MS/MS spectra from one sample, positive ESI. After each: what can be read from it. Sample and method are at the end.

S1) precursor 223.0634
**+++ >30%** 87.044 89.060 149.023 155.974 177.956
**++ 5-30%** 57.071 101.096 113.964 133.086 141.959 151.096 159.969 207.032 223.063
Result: Small ions: 101.096 C6H13O+, 89.060 C4H9O2+, 87.044 C4H7O2+, 57.071 C4H9+. Often a marker: 89.060 (polyethylene glycol unit); isomers are possible. Retention time: 14.3 min.

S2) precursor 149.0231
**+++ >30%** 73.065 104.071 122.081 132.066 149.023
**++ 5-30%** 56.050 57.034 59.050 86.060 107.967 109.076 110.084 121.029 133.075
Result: Small ions: 86.060 C4H8NO+, 57.034 C3H5O+. Retention time: 15.2 min.

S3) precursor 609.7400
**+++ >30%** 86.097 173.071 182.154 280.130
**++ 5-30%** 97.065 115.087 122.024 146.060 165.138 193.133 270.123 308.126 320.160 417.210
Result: Small ions: 115.087 C5H11N2O+, 97.065 C6H9O+, 86.097 C5H12N+. Often a marker: 86.097 (leucine or isoleucine immonium); isomers are possible. Retention time: 14.3 min.

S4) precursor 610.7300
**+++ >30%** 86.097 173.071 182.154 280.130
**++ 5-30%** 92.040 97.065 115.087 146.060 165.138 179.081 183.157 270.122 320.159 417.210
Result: Small ions: 115.087 C5H11N2O+, 97.065 C6H9O+, 86.097 C5H12N+. Often a marker: 86.097 (leucine or isoleucine immonium); isomers are possible. Retention time: 14.4 min.

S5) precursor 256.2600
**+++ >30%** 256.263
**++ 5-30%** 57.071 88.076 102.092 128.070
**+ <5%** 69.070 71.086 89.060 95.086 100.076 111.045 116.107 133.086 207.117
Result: Tentatively Palmitamide, CCCCCCCCCCCCCCCC(N)=O or a related isomer (C16H33NO, [M+H]+). Estimated probability 0.60. Retention time: 15.5 min.
Chance of each structure for C16H33NO [M+H]+: Palmitamide, CCCCCCCCCCCCCCCC(N)=O, p=22%; something else, p=78%
Peak formulas, by exact mass: m/z 256.263 C16H34NO+ (precursor); m/z 116.107 C6H14NO+; m/z 102.092 C5H12NO+; m/z 100.076 C5H10NO+; m/z 95.086 C7H11+; m/z 88.076 C4H10NO+; m/z 71.086 C5H11+; m/z 69.070 C5H9+; m/z 57.071 C4H9+

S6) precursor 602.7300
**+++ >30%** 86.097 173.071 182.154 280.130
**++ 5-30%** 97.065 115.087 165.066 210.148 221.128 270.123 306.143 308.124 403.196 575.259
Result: Small ions: 115.087 C5H11N2O+, 97.065 C6H9O+, 86.097 C5H12N+. Often a marker: 86.097 (leucine or isoleucine immonium); isomers are possible. Retention time: 13.8 min.

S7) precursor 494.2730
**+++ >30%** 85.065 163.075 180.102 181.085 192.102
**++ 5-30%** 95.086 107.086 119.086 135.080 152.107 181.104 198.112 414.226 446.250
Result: Tentative composition C26H40NO8+. Estimated probability 0.83. Retention time: 13.9 min.
Peak formulas, by exact mass: m/z 414.226 C21H34O8+•; m/z 198.112 C10H16NO3+; m/z 192.102 C11H14NO2+; m/z 180.102 C10H14NO2+; m/z 163.075 C10H11O2+; m/z 152.107 C9H14NO+; m/z 135.080 C9H11O+; m/z 119.086 C9H11+; m/z 107.086 C8H11+; m/z 95.086 C7H11+; m/z 85.065 C5H9O+

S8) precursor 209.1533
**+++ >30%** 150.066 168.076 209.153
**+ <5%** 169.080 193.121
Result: Not annotated. Retention time: 15.2 min.

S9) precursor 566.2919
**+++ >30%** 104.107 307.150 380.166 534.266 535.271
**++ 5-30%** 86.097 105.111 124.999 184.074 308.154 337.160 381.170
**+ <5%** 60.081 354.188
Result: Ion C27H45NNaO10+, likely [M+Na]+ of C27H45NO10; structure open. Retention time: 13.9 min.

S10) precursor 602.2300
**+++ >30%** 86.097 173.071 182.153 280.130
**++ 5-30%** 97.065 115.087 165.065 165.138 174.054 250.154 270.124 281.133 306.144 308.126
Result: Small ions: 115.087 C5H11N2O+, 97.065 C6H9O+, 86.097 C5H12N+. Often a marker: 86.097 (leucine or isoleucine immonium); isomers are possible. Retention time: 13.7 min.

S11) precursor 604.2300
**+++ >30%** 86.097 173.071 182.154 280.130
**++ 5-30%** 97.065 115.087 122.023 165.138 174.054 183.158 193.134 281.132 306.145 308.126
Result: Small ions: 115.087 C5H11N2O+, 97.065 C6H9O+, 86.097 C5H12N+. Often a marker: 86.097 (leucine or isoleucine immonium); isomers are possible. Retention time: 13.8 min.

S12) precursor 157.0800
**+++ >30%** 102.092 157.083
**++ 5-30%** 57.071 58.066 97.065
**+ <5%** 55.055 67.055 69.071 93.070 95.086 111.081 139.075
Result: Small ions: 58.066 C3H8N+, 57.071 C4H9+. Retention time: 14.7 min.

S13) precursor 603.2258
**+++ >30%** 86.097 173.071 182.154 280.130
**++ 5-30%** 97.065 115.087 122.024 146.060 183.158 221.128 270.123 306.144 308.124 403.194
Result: Small ions: 115.087 C5H11N2O+, 97.065 C6H9O+, 86.097 C5H12N+. Often a marker: 86.097 (leucine or isoleucine immonium); isomers are possible. Retention time: 13.8 min.

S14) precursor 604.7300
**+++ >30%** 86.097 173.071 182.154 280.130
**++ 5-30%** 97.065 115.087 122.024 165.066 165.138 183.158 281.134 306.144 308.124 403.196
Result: Small ions: 115.087 C5H11N2O+, 97.065 C6H9O+, 86.097 C5H12N+. Often a marker: 86.097 (leucine or isoleucine immonium); isomers are possible. Retention time: 13.8 min.

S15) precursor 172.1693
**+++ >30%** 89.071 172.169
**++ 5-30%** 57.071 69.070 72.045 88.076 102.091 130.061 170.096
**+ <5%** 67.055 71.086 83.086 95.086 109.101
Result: Ion C10H22NO+, likely [M+H]+ of C10H21NO; structure open. Retention time: 15.1 min.

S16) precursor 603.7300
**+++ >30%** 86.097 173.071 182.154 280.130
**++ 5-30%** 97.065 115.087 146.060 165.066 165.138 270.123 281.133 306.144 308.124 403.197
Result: Small ions: 165.138 C10H17N2+, 115.087 C5H11N2O+, 97.065 C6H9O+, 86.097 C5H12N+. Often a marker: 86.097 (leucine or isoleucine immonium); isomers are possible. Retention time: 13.8 min.

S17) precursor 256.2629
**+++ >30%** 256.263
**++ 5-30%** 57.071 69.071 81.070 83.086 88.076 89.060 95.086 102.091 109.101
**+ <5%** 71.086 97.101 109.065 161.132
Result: Small ions: 102.091 C5H12NO+, 97.101 C7H13+, 88.076 C4H10NO+, 83.086 C6H11+, 71.086 C5H11+, 69.071 C5H9+, 57.071 C4H9+. Retention time: 15.8 min.

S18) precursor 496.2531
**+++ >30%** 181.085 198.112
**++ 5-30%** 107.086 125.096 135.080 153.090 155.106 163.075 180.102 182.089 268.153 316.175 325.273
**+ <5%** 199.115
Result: Ion C25H38NO9+, likely [M+H]+ of C25H37NO9; structure open. Estimated probability 0.85. Retention time: 14.4 min.
Peak formulas, by exact mass: m/z 198.112 C10H16NO3+; m/z 181.085 C10H13O3+; m/z 180.102 C10H14NO2+; m/z 163.075 C10H11O2+; m/z 155.106 C9H15O2+; m/z 135.080 C9H11O+; m/z 125.096 C8H13O+; m/z 107.086 C8H11+

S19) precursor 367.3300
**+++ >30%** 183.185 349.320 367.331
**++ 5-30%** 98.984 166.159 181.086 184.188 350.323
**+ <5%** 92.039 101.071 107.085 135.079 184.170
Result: Precursor loses H2O to 349.320. Small ions: 166.159 C11H20N+. Retention time: 15.1 min.

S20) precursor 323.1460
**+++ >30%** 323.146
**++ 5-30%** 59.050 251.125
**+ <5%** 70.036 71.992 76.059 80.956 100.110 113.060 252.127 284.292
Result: Small ions: 59.050 C3H7O+. Retention time: 15.6 min.

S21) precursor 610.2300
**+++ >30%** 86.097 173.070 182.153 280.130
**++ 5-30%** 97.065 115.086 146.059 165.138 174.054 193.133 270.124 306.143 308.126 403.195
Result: Small ions: 115.086 C5H11N2O+, 97.065 C6H9O+, 86.097 C5H12N+. Often a marker: 86.097 (leucine or isoleucine immonium); isomers are possible. Retention time: 14.2 min.

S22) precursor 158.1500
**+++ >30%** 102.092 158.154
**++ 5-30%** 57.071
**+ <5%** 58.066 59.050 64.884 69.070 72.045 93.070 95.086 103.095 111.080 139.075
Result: Unassigned. Retention time: 14.7 min.

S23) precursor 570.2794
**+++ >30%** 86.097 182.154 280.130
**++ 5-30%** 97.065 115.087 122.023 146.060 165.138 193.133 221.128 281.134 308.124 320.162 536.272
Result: Small ions: 165.138 C10H17N2+, 115.087 C5H11N2O+, 97.065 C6H9O+, 86.097 C5H12N+. Often a marker: 86.097 (leucine or isoleucine immonium); isomers are possible. Retention time: 13.9 min.

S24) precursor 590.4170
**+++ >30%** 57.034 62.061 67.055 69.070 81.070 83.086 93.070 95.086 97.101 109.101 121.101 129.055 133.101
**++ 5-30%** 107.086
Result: Ion C31H61NO7P+, likely [M+H]+ of C31H60NO7P; structure open. Likely class: Glycerophospholipids. Estimated probability 0.88. Retention time: 15.2 min.
Peak formulas, by exact mass: m/z 133.101 C10H13+; m/z 129.055 C6H9O3+; m/z 121.101 C9H13+; m/z 109.101 C8H13+; m/z 107.086 C8H11+; m/z 97.101 C7H13+; m/z 95.086 C7H11+; m/z 93.070 C7H9+; m/z 83.086 C6H11+; m/z 81.070 C6H9+; m/z 69.070 C5H9+; m/z 67.055 C5H7+; m/z 62.061 C2H8NO+; m/z 57.034 C3H5O+

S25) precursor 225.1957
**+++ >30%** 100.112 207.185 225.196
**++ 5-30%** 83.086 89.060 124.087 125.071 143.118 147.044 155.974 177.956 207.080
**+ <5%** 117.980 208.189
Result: Tentatively Dicyclohexylurea, O=C(NC1CCCCC1)NC1CCCCC1 (C13H24N2O, [M+H]+). Likely class: Organic carbonic acids and derivatives. Estimated probability 0.52. Retention time: 14.6 min.
Chance of each structure for C13H24N2O [M+H]+: Dicyclohexylurea, O=C(NC1CCCCC1)NC1CCCCC1, p=52%; something else, p=48%
Peak formulas, by exact mass: m/z 225.196 C13H25N2O+ (precursor); m/z 207.185 C13H23N2+ loss of H2O; m/z 143.118 C7H15N2O+ loss of C6H10; m/z 125.071 C6H9N2O+; m/z 100.112 C6H14N+; m/z 83.086 C6H11+

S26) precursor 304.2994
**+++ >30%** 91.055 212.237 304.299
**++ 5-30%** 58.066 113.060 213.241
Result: [M]+ of C21H38N: Benzododecinium, CCCCCCCCCCCC[N+](C)(C)Cc1ccccc1, or an isomer much like it. Likely class: Benzene and substituted derivatives. A better scan would help confirm this. Estimated probability 0.92. Retention time: 15.0 min.
Chance of each structure for C21H38N [M]+: Benzododecinium, CCCCCCCCCCCC[N+](C)(C)Cc1ccccc1, p=92%; something else, p=8%
Peak formulas, by exact mass: m/z 304.299 C21H38N+ (precursor); m/z 91.055 C7H7+; m/z 58.066 C3H8N+

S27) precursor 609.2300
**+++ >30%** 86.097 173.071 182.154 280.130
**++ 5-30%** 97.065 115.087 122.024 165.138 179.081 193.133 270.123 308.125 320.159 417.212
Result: Small ions: 115.087 C5H11N2O+, 97.065 C6H9O+, 86.097 C5H12N+. Often a marker: 86.097 (leucine or isoleucine immonium); isomers are possible. Retention time: 14.3 min.

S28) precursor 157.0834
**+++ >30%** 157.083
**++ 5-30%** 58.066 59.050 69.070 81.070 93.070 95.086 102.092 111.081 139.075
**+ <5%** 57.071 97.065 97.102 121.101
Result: Tentative composition C6H14NaO3+. The call may need more than this one scan. Retention time: 15.1 min.

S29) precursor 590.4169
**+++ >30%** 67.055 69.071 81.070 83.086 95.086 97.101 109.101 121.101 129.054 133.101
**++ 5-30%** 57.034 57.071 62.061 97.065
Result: Ion C31H61NO7P+, likely [M+H]+ of C31H60NO7P; structure open. Likely class: Glycerophospholipids. Estimated probability 0.88. Retention time: 14.6 min.
Peak formulas, by exact mass: m/z 133.101 C10H13+; m/z 129.054 C6H9O3+; m/z 121.101 C9H13+; m/z 109.101 C8H13+; m/z 97.101 C7H13+; m/z 97.065 C6H9O+; m/z 95.086 C7H11+; m/z 83.086 C6H11+; m/z 81.070 C6H9+; m/z 69.071 C5H9+; m/z 67.055 C5H7+; m/z 62.061 C2H8NO+; m/z 57.071 C4H9+; m/z 57.034 C3H5O+

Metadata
MS platform: Q Exactive
Preparation in this study: Purified compounds analysed on a Q Exactive mass spectrometer.
Sample metadata: run type: standard; method: Q Exactive
Dataset: Theonella swinhoei standards
